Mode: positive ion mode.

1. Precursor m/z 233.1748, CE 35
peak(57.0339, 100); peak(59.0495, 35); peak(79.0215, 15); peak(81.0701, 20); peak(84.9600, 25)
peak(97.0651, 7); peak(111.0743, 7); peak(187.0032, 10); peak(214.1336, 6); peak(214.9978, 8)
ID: Tentative composition C12H25O4+. Confidence 0.87. Elutes at 1.3 min.
Assigned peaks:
- 57.0339 C3H5O+
- 59.0495 C3H7O+
- 81.0701 C6H9+
- 97.0651 C6H9O+

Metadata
Sample origin: Vibrio cholerae
Instrument: Thermo Fusion Orbitrap
Study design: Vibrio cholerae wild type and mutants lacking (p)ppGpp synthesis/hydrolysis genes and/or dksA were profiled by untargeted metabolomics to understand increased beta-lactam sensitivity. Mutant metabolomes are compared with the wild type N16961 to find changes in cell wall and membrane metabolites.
Strain: N16961 background
Method: rp pos
Material: bacterial cells
Run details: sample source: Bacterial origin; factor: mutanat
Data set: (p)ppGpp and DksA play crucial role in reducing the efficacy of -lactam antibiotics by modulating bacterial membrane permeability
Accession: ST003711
